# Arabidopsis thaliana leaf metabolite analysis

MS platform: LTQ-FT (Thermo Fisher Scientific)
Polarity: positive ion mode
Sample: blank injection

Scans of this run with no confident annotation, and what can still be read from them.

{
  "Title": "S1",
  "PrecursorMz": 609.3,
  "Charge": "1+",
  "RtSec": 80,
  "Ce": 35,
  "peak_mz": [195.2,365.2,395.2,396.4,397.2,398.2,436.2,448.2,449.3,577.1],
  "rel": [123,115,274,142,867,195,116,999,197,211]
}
[M+H]+ of C33H40N2O9; best candidate, uncertain: Reserpine, COC(=O)C1C2CC3c4[nH]c5cc(OC)ccc5c4CCN3CC2CC(OC(=O)c2cc(OC)c(OC)c(OC)c2)C1OC. The call may need more than this one scan. Confidence 0.54.
Possible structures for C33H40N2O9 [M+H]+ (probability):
Reserpine, COC(=O)C1C2CC3c4[nH]c5cc(OC)ccc5c4CCN3CC2CC(OC(=O)c2cc(OC)c(OC)c(OC)c2)C1OC (54%)
Methoserpidine, COC(=O)C1C2CC3c4[nH]c5ccc(OC)cc5c4CCN3CC2CC(OC(=O)c2cc(OC)c(OC)c(OC)c2)C1OC (7%)
none of these (39%)

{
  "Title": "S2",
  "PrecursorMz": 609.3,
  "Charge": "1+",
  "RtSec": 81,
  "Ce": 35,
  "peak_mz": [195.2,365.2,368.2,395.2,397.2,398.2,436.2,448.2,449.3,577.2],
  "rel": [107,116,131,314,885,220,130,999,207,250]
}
[M+H]+ of C33H40N2O9; best candidate, uncertain: Reserpine, COC(=O)C1C2CC3c4[nH]c5cc(OC)ccc5c4CCN3CC2CC(OC(=O)c2cc(OC)c(OC)c(OC)c2)C1OC. The call may need more than this one scan. Confidence 0.52.
Possible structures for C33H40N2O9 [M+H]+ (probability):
Reserpine, COC(=O)C1C2CC3c4[nH]c5cc(OC)ccc5c4CCN3CC2CC(OC(=O)c2cc(OC)c(OC)c(OC)c2)C1OC (52%)
Methoserpidine, COC(=O)C1C2CC3c4[nH]c5ccc(OC)cc5c4CCN3CC2CC(OC(=O)c2cc(OC)c(OC)c(OC)c2)C1OC (7%)
none of these (41%)

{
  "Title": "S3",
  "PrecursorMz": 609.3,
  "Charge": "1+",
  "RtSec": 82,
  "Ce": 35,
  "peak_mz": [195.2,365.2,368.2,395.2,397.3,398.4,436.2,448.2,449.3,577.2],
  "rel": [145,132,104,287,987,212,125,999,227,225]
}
[M+H]+ of C33H40N2O9; best candidate, uncertain: Reserpine, COC(=O)C1C2CC3c4[nH]c5cc(OC)ccc5c4CCN3CC2CC(OC(=O)c2cc(OC)c(OC)c(OC)c2)C1OC. The call may need more than this one scan. Confidence 0.55.
Possible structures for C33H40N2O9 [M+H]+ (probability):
Reserpine, COC(=O)C1C2CC3c4[nH]c5cc(OC)ccc5c4CCN3CC2CC(OC(=O)c2cc(OC)c(OC)c(OC)c2)C1OC (55%)
Methoserpidine, COC(=O)C1C2CC3c4[nH]c5ccc(OC)cc5c4CCN3CC2CC(OC(=O)c2cc(OC)c(OC)c(OC)c2)C1OC (7%)
none of these (38%)

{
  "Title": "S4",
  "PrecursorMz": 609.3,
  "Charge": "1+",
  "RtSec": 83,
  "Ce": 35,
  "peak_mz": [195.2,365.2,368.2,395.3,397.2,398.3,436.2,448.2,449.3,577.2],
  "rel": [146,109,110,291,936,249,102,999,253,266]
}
[M+H]+ of C33H40N2O9; best candidate, uncertain: Reserpine, COC(=O)C1C2CC3c4[nH]c5cc(OC)ccc5c4CCN3CC2CC(OC(=O)c2cc(OC)c(OC)c(OC)c2)C1OC. The call may need more than this one scan. Confidence 0.54.
Possible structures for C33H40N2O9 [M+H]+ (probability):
Reserpine, COC(=O)C1C2CC3c4[nH]c5cc(OC)ccc5c4CCN3CC2CC(OC(=O)c2cc(OC)c(OC)c(OC)c2)C1OC (54%)
Methoserpidine, COC(=O)C1C2CC3c4[nH]c5ccc(OC)cc5c4CCN3CC2CC(OC(=O)c2cc(OC)c(OC)c(OC)c2)C1OC (7%)
none of these (39%)

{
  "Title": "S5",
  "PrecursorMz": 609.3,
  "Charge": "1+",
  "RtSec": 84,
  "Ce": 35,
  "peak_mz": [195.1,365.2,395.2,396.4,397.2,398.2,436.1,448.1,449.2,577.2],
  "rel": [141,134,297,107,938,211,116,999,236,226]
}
[M+H]+ of C33H40N2O9; best candidate, uncertain: Reserpine, COC(=O)C1C2CC3c4[nH]c5cc(OC)ccc5c4CCN3CC2CC(OC(=O)c2cc(OC)c(OC)c(OC)c2)C1OC. The call may need more than this one scan. Confidence 0.53.
Possible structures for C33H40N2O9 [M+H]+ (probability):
Reserpine, COC(=O)C1C2CC3c4[nH]c5cc(OC)ccc5c4CCN3CC2CC(OC(=O)c2cc(OC)c(OC)c(OC)c2)C1OC (53%)
Methoserpidine, COC(=O)C1C2CC3c4[nH]c5ccc(OC)cc5c4CCN3CC2CC(OC(=O)c2cc(OC)c(OC)c(OC)c2)C1OC (7%)
none of these (40%)

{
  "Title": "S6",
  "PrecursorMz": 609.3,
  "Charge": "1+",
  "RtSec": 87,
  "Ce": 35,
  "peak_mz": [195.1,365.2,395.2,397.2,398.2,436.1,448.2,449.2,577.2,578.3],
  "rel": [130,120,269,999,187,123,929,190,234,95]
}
Tentative composition C33H41N2O9+. The call may need more than this one scan. Confidence 0.82.

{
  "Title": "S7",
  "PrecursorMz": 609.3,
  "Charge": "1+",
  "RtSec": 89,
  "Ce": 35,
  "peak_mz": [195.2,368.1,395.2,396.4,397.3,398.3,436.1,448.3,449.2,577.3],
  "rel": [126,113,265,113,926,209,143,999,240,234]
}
[M+H]+ of C33H40N2O9; best candidate, uncertain: Reserpine, COC(=O)C1C2CC3c4[nH]c5cc(OC)ccc5c4CCN3CC2CC(OC(=O)c2cc(OC)c(OC)c(OC)c2)C1OC. The call may need more than this one scan. Confidence 0.52.
Possible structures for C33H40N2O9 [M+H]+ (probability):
Reserpine, COC(=O)C1C2CC3c4[nH]c5cc(OC)ccc5c4CCN3CC2CC(OC(=O)c2cc(OC)c(OC)c(OC)c2)C1OC (52%)
Methoserpidine, COC(=O)C1C2CC3c4[nH]c5ccc(OC)cc5c4CCN3CC2CC(OC(=O)c2cc(OC)c(OC)c(OC)c2)C1OC (7%)
none of these (41%)

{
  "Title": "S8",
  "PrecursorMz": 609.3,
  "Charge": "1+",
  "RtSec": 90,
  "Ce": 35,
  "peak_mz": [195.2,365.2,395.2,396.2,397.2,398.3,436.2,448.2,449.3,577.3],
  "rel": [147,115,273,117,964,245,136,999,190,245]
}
[M+H]+ of C33H40N2O9; best candidate, uncertain: Reserpine, COC(=O)C1C2CC3c4[nH]c5cc(OC)ccc5c4CCN3CC2CC(OC(=O)c2cc(OC)c(OC)c(OC)c2)C1OC. The call may need more than this one scan. Confidence 0.53.
Possible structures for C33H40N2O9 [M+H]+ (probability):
Reserpine, COC(=O)C1C2CC3c4[nH]c5cc(OC)ccc5c4CCN3CC2CC(OC(=O)c2cc(OC)c(OC)c(OC)c2)C1OC (53%)
Methoserpidine, COC(=O)C1C2CC3c4[nH]c5ccc(OC)cc5c4CCN3CC2CC(OC(=O)c2cc(OC)c(OC)c(OC)c2)C1OC (7%)
none of these (40%)

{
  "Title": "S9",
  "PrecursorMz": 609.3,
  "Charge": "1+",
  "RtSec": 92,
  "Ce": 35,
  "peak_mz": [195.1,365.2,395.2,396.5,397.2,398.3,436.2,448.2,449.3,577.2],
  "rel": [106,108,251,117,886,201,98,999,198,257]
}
[M+H]+ of C33H40N2O9; best candidate, uncertain: Reserpine, COC(=O)C1C2CC3c4[nH]c5cc(OC)ccc5c4CCN3CC2CC(OC(=O)c2cc(OC)c(OC)c(OC)c2)C1OC. The call may need more than this one scan. Confidence 0.52.
Possible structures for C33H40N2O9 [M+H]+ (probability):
Reserpine, COC(=O)C1C2CC3c4[nH]c5cc(OC)ccc5c4CCN3CC2CC(OC(=O)c2cc(OC)c(OC)c(OC)c2)C1OC (52%)
Methoserpidine, COC(=O)C1C2CC3c4[nH]c5ccc(OC)cc5c4CCN3CC2CC(OC(=O)c2cc(OC)c(OC)c(OC)c2)C1OC (7%)
none of these (41%)

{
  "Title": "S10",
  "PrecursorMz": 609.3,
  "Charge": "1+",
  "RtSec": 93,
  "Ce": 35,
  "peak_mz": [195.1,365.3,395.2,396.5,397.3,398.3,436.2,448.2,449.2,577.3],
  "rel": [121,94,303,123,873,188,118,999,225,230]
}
[M+H]+ of C33H40N2O9; best candidate, uncertain: Reserpine, COC(=O)C1C2CC3c4[nH]c5cc(OC)ccc5c4CCN3CC2CC(OC(=O)c2cc(OC)c(OC)c(OC)c2)C1OC. The call may need more than this one scan. Confidence 0.52.
Possible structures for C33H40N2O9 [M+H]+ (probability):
Reserpine, COC(=O)C1C2CC3c4[nH]c5cc(OC)ccc5c4CCN3CC2CC(OC(=O)c2cc(OC)c(OC)c(OC)c2)C1OC (52%)
Methoserpidine, COC(=O)C1C2CC3c4[nH]c5ccc(OC)cc5c4CCN3CC2CC(OC(=O)c2cc(OC)c(OC)c(OC)c2)C1OC (7%)
none of these (41%)

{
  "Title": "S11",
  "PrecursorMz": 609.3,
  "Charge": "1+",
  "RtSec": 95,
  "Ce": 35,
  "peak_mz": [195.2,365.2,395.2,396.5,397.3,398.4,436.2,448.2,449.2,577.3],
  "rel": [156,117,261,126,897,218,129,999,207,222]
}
[M+H]+ of C33H40N2O9; best candidate, uncertain: Reserpine, COC(=O)C1C2CC3c4[nH]c5cc(OC)ccc5c4CCN3CC2CC(OC(=O)c2cc(OC)c(OC)c(OC)c2)C1OC. The call may need more than this one scan. Confidence 0.53.
Possible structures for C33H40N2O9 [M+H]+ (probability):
Reserpine, COC(=O)C1C2CC3c4[nH]c5cc(OC)ccc5c4CCN3CC2CC(OC(=O)c2cc(OC)c(OC)c(OC)c2)C1OC (53%)
Methoserpidine, COC(=O)C1C2CC3c4[nH]c5ccc(OC)cc5c4CCN3CC2CC(OC(=O)c2cc(OC)c(OC)c(OC)c2)C1OC (7%)
none of these (40%)

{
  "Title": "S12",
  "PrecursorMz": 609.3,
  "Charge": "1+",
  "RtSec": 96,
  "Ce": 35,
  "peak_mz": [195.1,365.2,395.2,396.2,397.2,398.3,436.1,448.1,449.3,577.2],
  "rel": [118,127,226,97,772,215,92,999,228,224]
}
[M+H]+ of C33H40N2O9; best candidate, uncertain: Reserpine, COC(=O)C1C2CC3c4[nH]c5cc(OC)ccc5c4CCN3CC2CC(OC(=O)c2cc(OC)c(OC)c(OC)c2)C1OC. The call may need more than this one scan. Confidence 0.51.
Possible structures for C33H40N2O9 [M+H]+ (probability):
Reserpine, COC(=O)C1C2CC3c4[nH]c5cc(OC)ccc5c4CCN3CC2CC(OC(=O)c2cc(OC)c(OC)c(OC)c2)C1OC (51%)
Methoserpidine, COC(=O)C1C2CC3c4[nH]c5ccc(OC)cc5c4CCN3CC2CC(OC(=O)c2cc(OC)c(OC)c(OC)c2)C1OC (7%)
none of these (42%)

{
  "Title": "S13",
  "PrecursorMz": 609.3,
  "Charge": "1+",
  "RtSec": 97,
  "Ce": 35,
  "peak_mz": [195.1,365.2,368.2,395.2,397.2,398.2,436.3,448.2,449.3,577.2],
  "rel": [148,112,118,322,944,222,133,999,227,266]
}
[M+H]+ of C33H40N2O9; best candidate, uncertain: Reserpine, COC(=O)C1C2CC3c4[nH]c5cc(OC)ccc5c4CCN3CC2CC(OC(=O)c2cc(OC)c(OC)c(OC)c2)C1OC. The call may need more than this one scan. Confidence 0.53.
Possible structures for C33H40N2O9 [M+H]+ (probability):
Reserpine, COC(=O)C1C2CC3c4[nH]c5cc(OC)ccc5c4CCN3CC2CC(OC(=O)c2cc(OC)c(OC)c(OC)c2)C1OC (53%)
Methoserpidine, COC(=O)C1C2CC3c4[nH]c5ccc(OC)cc5c4CCN3CC2CC(OC(=O)c2cc(OC)c(OC)c(OC)c2)C1OC (7%)
none of these (40%)

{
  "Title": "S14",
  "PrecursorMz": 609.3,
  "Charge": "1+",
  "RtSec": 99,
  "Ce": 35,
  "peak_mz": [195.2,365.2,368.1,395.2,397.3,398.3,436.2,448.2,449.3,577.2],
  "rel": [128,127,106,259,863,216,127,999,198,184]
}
[M+H]+ of C33H40N2O9; best candidate, uncertain: Reserpine, COC(=O)C1C2CC3c4[nH]c5cc(OC)ccc5c4CCN3CC2CC(OC(=O)c2cc(OC)c(OC)c(OC)c2)C1OC. The call may need more than this one scan. Confidence 0.54.
Possible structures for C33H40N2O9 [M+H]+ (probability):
Reserpine, COC(=O)C1C2CC3c4[nH]c5cc(OC)ccc5c4CCN3CC2CC(OC(=O)c2cc(OC)c(OC)c(OC)c2)C1OC (54%)
Methoserpidine, COC(=O)C1C2CC3c4[nH]c5ccc(OC)cc5c4CCN3CC2CC(OC(=O)c2cc(OC)c(OC)c(OC)c2)C1OC (7%)
none of these (39%)

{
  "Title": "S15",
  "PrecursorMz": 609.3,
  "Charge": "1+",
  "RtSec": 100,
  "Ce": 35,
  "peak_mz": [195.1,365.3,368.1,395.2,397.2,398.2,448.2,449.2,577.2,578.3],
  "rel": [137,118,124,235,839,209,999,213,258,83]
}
[M+H]+ of C33H40N2O9; best candidate, uncertain: Reserpine, COC(=O)C1C2CC3c4[nH]c5cc(OC)ccc5c4CCN3CC2CC(OC(=O)c2cc(OC)c(OC)c(OC)c2)C1OC. The call may need more than this one scan. Confidence 0.55.
Possible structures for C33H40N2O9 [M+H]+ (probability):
Reserpine, COC(=O)C1C2CC3c4[nH]c5cc(OC)ccc5c4CCN3CC2CC(OC(=O)c2cc(OC)c(OC)c(OC)c2)C1OC (55%)
Methoserpidine, COC(=O)C1C2CC3c4[nH]c5ccc(OC)cc5c4CCN3CC2CC(OC(=O)c2cc(OC)c(OC)c(OC)c2)C1OC (7%)
none of these (38%)

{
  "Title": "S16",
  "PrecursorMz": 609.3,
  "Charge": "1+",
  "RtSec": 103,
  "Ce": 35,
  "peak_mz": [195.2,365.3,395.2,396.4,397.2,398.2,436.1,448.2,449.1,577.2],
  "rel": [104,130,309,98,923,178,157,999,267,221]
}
Tentative composition C33H41N2O9+. The call may need more than this one scan.

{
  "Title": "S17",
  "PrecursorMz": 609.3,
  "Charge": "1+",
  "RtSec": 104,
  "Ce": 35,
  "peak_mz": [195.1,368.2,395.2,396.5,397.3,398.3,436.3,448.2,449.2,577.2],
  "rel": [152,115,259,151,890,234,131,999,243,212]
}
[M+H]+ of C33H40N2O9; best candidate, uncertain: Reserpine, COC(=O)C1C2CC3c4[nH]c5cc(OC)ccc5c4CCN3CC2CC(OC(=O)c2cc(OC)c(OC)c(OC)c2)C1OC. The call may need more than this one scan. Confidence 0.54.
Possible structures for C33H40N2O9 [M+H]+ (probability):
Reserpine, COC(=O)C1C2CC3c4[nH]c5cc(OC)ccc5c4CCN3CC2CC(OC(=O)c2cc(OC)c(OC)c(OC)c2)C1OC (54%)
Methoserpidine, COC(=O)C1C2CC3c4[nH]c5ccc(OC)cc5c4CCN3CC2CC(OC(=O)c2cc(OC)c(OC)c(OC)c2)C1OC (7%)
none of these (39%)

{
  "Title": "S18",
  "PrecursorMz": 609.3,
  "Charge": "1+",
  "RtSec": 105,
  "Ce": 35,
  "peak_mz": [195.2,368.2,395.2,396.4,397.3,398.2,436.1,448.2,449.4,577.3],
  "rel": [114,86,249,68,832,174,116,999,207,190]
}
[M+H]+ of C33H40N2O9; best candidate, uncertain: Reserpine, COC(=O)C1C2CC3c4[nH]c5cc(OC)ccc5c4CCN3CC2CC(OC(=O)c2cc(OC)c(OC)c(OC)c2)C1OC. The call may need more than this one scan. Confidence 0.52.
Possible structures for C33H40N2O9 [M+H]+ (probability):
Reserpine, COC(=O)C1C2CC3c4[nH]c5cc(OC)ccc5c4CCN3CC2CC(OC(=O)c2cc(OC)c(OC)c(OC)c2)C1OC (52%)
Methoserpidine, COC(=O)C1C2CC3c4[nH]c5ccc(OC)cc5c4CCN3CC2CC(OC(=O)c2cc(OC)c(OC)c(OC)c2)C1OC (7%)
none of these (41%)

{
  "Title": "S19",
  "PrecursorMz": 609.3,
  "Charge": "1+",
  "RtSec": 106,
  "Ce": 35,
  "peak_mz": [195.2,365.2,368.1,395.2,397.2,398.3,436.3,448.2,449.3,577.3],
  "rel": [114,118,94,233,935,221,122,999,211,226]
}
[M+H]+ of C33H40N2O9; best candidate, uncertain: Reserpine, COC(=O)C1C2CC3c4[nH]c5cc(OC)ccc5c4CCN3CC2CC(OC(=O)c2cc(OC)c(OC)c(OC)c2)C1OC. The call may need more than this one scan. Confidence 0.51.
Possible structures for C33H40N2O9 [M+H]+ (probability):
Reserpine, COC(=O)C1C2CC3c4[nH]c5cc(OC)ccc5c4CCN3CC2CC(OC(=O)c2cc(OC)c(OC)c(OC)c2)C1OC (51%)
Methoserpidine, COC(=O)C1C2CC3c4[nH]c5ccc(OC)cc5c4CCN3CC2CC(OC(=O)c2cc(OC)c(OC)c(OC)c2)C1OC (7%)
none of these (42%)

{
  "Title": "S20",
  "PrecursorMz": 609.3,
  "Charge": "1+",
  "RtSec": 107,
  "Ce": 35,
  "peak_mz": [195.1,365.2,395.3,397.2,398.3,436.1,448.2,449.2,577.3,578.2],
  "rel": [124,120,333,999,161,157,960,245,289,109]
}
[M+H]+ of C33H40N2O9; best candidate, uncertain: Reserpine, COC(=O)C1C2CC3c4[nH]c5cc(OC)ccc5c4CCN3CC2CC(OC(=O)c2cc(OC)c(OC)c(OC)c2)C1OC. The call may need more than this one scan. Confidence 0.52.
Possible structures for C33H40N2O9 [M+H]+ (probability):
Reserpine, COC(=O)C1C2CC3c4[nH]c5cc(OC)ccc5c4CCN3CC2CC(OC(=O)c2cc(OC)c(OC)c(OC)c2)C1OC (52%)
Methoserpidine, COC(=O)C1C2CC3c4[nH]c5ccc(OC)cc5c4CCN3CC2CC(OC(=O)c2cc(OC)c(OC)c(OC)c2)C1OC (7%)
none of these (41%)

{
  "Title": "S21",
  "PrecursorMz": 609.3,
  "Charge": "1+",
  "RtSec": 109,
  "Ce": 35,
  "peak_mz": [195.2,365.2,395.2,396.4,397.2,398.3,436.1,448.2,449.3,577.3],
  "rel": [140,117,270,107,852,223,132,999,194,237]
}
[M+H]+ of C33H40N2O9; best candidate, uncertain: Reserpine, COC(=O)C1C2CC3c4[nH]c5cc(OC)ccc5c4CCN3CC2CC(OC(=O)c2cc(OC)c(OC)c(OC)c2)C1OC. The call may need more than this one scan. Confidence 0.54.
Possible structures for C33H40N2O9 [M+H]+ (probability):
Reserpine, COC(=O)C1C2CC3c4[nH]c5cc(OC)ccc5c4CCN3CC2CC(OC(=O)c2cc(OC)c(OC)c(OC)c2)C1OC (54%)
Methoserpidine, COC(=O)C1C2CC3c4[nH]c5ccc(OC)cc5c4CCN3CC2CC(OC(=O)c2cc(OC)c(OC)c(OC)c2)C1OC (7%)
none of these (39%)

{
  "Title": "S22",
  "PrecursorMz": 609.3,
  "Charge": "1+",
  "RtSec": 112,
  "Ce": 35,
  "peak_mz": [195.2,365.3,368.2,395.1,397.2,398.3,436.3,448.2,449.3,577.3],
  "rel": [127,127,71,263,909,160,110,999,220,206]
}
[M+H]+ of C33H40N2O9; best candidate, uncertain: Reserpine, COC(=O)C1C2CC3c4[nH]c5cc(OC)ccc5c4CCN3CC2CC(OC(=O)c2cc(OC)c(OC)c(OC)c2)C1OC. The call may need more than this one scan. Confidence 0.54.
Possible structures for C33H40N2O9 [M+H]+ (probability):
Reserpine, COC(=O)C1C2CC3c4[nH]c5cc(OC)ccc5c4CCN3CC2CC(OC(=O)c2cc(OC)c(OC)c(OC)c2)C1OC (54%)
Methoserpidine, COC(=O)C1C2CC3c4[nH]c5ccc(OC)cc5c4CCN3CC2CC(OC(=O)c2cc(OC)c(OC)c(OC)c2)C1OC (7%)
none of these (39%)

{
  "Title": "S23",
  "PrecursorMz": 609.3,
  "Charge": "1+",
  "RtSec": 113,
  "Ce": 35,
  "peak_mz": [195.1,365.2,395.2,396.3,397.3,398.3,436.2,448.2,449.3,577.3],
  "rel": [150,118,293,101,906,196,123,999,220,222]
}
[M+H]+ of C33H40N2O9; best candidate, uncertain: Reserpine, COC(=O)C1C2CC3c4[nH]c5cc(OC)ccc5c4CCN3CC2CC(OC(=O)c2cc(OC)c(OC)c(OC)c2)C1OC. The call may need more than this one scan. Confidence 0.52.
Possible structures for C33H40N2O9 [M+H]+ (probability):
Reserpine, COC(=O)C1C2CC3c4[nH]c5cc(OC)ccc5c4CCN3CC2CC(OC(=O)c2cc(OC)c(OC)c(OC)c2)C1OC (52%)
Methoserpidine, COC(=O)C1C2CC3c4[nH]c5ccc(OC)cc5c4CCN3CC2CC(OC(=O)c2cc(OC)c(OC)c(OC)c2)C1OC (7%)
none of these (41%)

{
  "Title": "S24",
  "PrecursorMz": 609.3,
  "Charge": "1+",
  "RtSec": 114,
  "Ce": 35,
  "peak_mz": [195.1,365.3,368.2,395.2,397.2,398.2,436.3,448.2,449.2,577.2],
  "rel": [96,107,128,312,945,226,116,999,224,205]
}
[M+H]+ of C33H40N2O9; best candidate, uncertain: Reserpine, COC(=O)C1C2CC3c4[nH]c5cc(OC)ccc5c4CCN3CC2CC(OC(=O)c2cc(OC)c(OC)c(OC)c2)C1OC. The call may need more than this one scan. Confidence 0.52.
Possible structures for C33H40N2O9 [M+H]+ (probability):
Reserpine, COC(=O)C1C2CC3c4[nH]c5cc(OC)ccc5c4CCN3CC2CC(OC(=O)c2cc(OC)c(OC)c(OC)c2)C1OC (52%)
Methoserpidine, COC(=O)C1C2CC3c4[nH]c5ccc(OC)cc5c4CCN3CC2CC(OC(=O)c2cc(OC)c(OC)c(OC)c2)C1OC (7%)
none of these (41%)

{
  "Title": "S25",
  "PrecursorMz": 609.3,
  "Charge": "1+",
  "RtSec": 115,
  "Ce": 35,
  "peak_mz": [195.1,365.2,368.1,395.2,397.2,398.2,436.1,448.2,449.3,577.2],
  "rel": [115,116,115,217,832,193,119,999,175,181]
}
[M+H]+ of C33H40N2O9; best candidate, uncertain: Reserpine, COC(=O)C1C2CC3c4[nH]c5cc(OC)ccc5c4CCN3CC2CC(OC(=O)c2cc(OC)c(OC)c(OC)c2)C1OC. The call may need more than this one scan. Confidence 0.53.
Possible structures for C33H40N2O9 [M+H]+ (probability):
Reserpine, COC(=O)C1C2CC3c4[nH]c5cc(OC)ccc5c4CCN3CC2CC(OC(=O)c2cc(OC)c(OC)c(OC)c2)C1OC (53%)
Methoserpidine, COC(=O)C1C2CC3c4[nH]c5ccc(OC)cc5c4CCN3CC2CC(OC(=O)c2cc(OC)c(OC)c(OC)c2)C1OC (7%)
none of these (40%)

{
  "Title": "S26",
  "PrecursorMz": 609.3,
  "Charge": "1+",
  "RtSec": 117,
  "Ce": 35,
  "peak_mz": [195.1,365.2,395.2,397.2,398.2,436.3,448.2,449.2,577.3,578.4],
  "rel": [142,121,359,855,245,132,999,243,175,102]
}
[M+H]+ of C33H40N2O9; best candidate, uncertain: Reserpine, COC(=O)C1C2CC3c4[nH]c5cc(OC)ccc5c4CCN3CC2CC(OC(=O)c2cc(OC)c(OC)c(OC)c2)C1OC. The call may need more than this one scan. Confidence 0.53.
Possible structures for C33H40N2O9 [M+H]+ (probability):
Reserpine, COC(=O)C1C2CC3c4[nH]c5cc(OC)ccc5c4CCN3CC2CC(OC(=O)c2cc(OC)c(OC)c(OC)c2)C1OC (53%)
Methoserpidine, COC(=O)C1C2CC3c4[nH]c5ccc(OC)cc5c4CCN3CC2CC(OC(=O)c2cc(OC)c(OC)c(OC)c2)C1OC (7%)
none of these (40%)

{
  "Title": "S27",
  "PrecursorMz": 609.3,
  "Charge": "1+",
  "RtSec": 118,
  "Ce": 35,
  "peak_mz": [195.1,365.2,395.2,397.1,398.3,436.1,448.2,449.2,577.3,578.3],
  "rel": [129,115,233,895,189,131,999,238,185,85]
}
[M+H]+ of C33H40N2O9; best candidate, uncertain: Reserpine, COC(=O)C1C2CC3c4[nH]c5cc(OC)ccc5c4CCN3CC2CC(OC(=O)c2cc(OC)c(OC)c(OC)c2)C1OC. The call may need more than this one scan. Confidence 0.53.
Possible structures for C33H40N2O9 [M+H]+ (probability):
Reserpine, COC(=O)C1C2CC3c4[nH]c5cc(OC)ccc5c4CCN3CC2CC(OC(=O)c2cc(OC)c(OC)c(OC)c2)C1OC (53%)
Methoserpidine, COC(=O)C1C2CC3c4[nH]c5ccc(OC)cc5c4CCN3CC2CC(OC(=O)c2cc(OC)c(OC)c(OC)c2)C1OC (7%)
none of these (40%)

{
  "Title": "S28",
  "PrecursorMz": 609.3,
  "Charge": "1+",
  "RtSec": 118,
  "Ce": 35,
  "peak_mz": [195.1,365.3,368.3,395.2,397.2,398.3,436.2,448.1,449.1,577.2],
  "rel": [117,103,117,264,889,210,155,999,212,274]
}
[M+H]+ of C33H40N2O9; best candidate, uncertain: Reserpine, COC(=O)C1C2CC3c4[nH]c5cc(OC)ccc5c4CCN3CC2CC(OC(=O)c2cc(OC)c(OC)c(OC)c2)C1OC. The call may need more than this one scan. Confidence 0.51.
Possible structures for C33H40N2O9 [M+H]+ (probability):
Reserpine, COC(=O)C1C2CC3c4[nH]c5cc(OC)ccc5c4CCN3CC2CC(OC(=O)c2cc(OC)c(OC)c(OC)c2)C1OC (51%)
Methoserpidine, COC(=O)C1C2CC3c4[nH]c5ccc(OC)cc5c4CCN3CC2CC(OC(=O)c2cc(OC)c(OC)c(OC)c2)C1OC (7%)
none of these (42%)

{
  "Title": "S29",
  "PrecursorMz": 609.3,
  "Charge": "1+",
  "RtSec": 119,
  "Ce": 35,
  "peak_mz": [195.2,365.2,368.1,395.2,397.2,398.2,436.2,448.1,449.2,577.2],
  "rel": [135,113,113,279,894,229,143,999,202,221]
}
[M+H]+ of C33H40N2O9; best candidate, uncertain: Reserpine, COC(=O)C1C2CC3c4[nH]c5cc(OC)ccc5c4CCN3CC2CC(OC(=O)c2cc(OC)c(OC)c(OC)c2)C1OC. The call may need more than this one scan. Confidence 0.53.
Possible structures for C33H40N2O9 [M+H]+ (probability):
Reserpine, COC(=O)C1C2CC3c4[nH]c5cc(OC)ccc5c4CCN3CC2CC(OC(=O)c2cc(OC)c(OC)c(OC)c2)C1OC (53%)
Methoserpidine, COC(=O)C1C2CC3c4[nH]c5ccc(OC)cc5c4CCN3CC2CC(OC(=O)c2cc(OC)c(OC)c(OC)c2)C1OC (7%)
none of these (40%)

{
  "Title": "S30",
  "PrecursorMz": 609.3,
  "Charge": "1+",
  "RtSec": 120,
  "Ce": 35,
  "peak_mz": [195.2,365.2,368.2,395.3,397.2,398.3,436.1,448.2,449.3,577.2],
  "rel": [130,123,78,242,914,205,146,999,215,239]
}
[M+H]+ of C33H40N2O9; best candidate, uncertain: Reserpine, COC(=O)C1C2CC3c4[nH]c5cc(OC)ccc5c4CCN3CC2CC(OC(=O)c2cc(OC)c(OC)c(OC)c2)C1OC. The call may need more than this one scan. Confidence 0.54.
Possible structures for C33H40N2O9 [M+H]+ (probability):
Reserpine, COC(=O)C1C2CC3c4[nH]c5cc(OC)ccc5c4CCN3CC2CC(OC(=O)c2cc(OC)c(OC)c(OC)c2)C1OC (54%)
Methoserpidine, COC(=O)C1C2CC3c4[nH]c5ccc(OC)cc5c4CCN3CC2CC(OC(=O)c2cc(OC)c(OC)c(OC)c2)C1OC (7%)
none of these (39%)

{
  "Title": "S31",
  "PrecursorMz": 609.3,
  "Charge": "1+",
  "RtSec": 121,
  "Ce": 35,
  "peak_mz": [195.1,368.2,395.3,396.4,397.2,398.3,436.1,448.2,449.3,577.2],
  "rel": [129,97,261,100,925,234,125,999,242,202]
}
[M+H]+ of C33H40N2O9; best candidate, uncertain: Reserpine, COC(=O)C1C2CC3c4[nH]c5cc(OC)ccc5c4CCN3CC2CC(OC(=O)c2cc(OC)c(OC)c(OC)c2)C1OC. The call may need more than this one scan. Confidence 0.50.
Possible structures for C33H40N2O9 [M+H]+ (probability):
Reserpine, COC(=O)C1C2CC3c4[nH]c5cc(OC)ccc5c4CCN3CC2CC(OC(=O)c2cc(OC)c(OC)c(OC)c2)C1OC (50%)
Methoserpidine, COC(=O)C1C2CC3c4[nH]c5ccc(OC)cc5c4CCN3CC2CC(OC(=O)c2cc(OC)c(OC)c(OC)c2)C1OC (7%)
none of these (43%)

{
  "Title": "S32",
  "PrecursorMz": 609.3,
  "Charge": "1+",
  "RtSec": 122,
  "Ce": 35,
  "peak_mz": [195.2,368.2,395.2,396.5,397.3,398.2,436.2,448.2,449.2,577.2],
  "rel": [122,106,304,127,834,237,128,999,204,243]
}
[M+H]+ of C33H40N2O9; best candidate, uncertain: Reserpine, COC(=O)C1C2CC3c4[nH]c5cc(OC)ccc5c4CCN3CC2CC(OC(=O)c2cc(OC)c(OC)c(OC)c2)C1OC. The call may need more than this one scan. Confidence 0.54.
Possible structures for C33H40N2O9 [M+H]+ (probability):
Reserpine, COC(=O)C1C2CC3c4[nH]c5cc(OC)ccc5c4CCN3CC2CC(OC(=O)c2cc(OC)c(OC)c(OC)c2)C1OC (54%)
Methoserpidine, COC(=O)C1C2CC3c4[nH]c5ccc(OC)cc5c4CCN3CC2CC(OC(=O)c2cc(OC)c(OC)c(OC)c2)C1OC (7%)
none of these (39%)

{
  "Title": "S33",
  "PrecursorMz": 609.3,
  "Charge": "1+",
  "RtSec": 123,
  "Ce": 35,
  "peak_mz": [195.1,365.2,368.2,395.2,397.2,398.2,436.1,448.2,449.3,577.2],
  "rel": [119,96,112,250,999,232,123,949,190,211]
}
[M+H]+ of C33H40N2O9; best candidate, uncertain: Reserpine, COC(=O)C1C2CC3c4[nH]c5cc(OC)ccc5c4CCN3CC2CC(OC(=O)c2cc(OC)c(OC)c(OC)c2)C1OC. The call may need more than this one scan. Confidence 0.53.
Possible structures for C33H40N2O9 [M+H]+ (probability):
Reserpine, COC(=O)C1C2CC3c4[nH]c5cc(OC)ccc5c4CCN3CC2CC(OC(=O)c2cc(OC)c(OC)c(OC)c2)C1OC (53%)
Methoserpidine, COC(=O)C1C2CC3c4[nH]c5ccc(OC)cc5c4CCN3CC2CC(OC(=O)c2cc(OC)c(OC)c(OC)c2)C1OC (7%)
none of these (40%)

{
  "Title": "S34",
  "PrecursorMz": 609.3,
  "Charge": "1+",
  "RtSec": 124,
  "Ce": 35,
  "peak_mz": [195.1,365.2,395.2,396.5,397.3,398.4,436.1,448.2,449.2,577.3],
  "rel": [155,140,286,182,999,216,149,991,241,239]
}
Tentative composition C33H41N2O9+. The call may need more than this one scan. Confidence 0.73.
Possible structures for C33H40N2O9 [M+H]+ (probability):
Reserpine, COC(=O)C1C2CC3c4[nH]c5cc(OC)ccc5c4CCN3CC2CC(OC(=O)c2cc(OC)c(OC)c(OC)c2)C1OC (51%)
Methoserpidine, COC(=O)C1C2CC3c4[nH]c5ccc(OC)cc5c4CCN3CC2CC(OC(=O)c2cc(OC)c(OC)c(OC)c2)C1OC (6%)
none of these (43%)
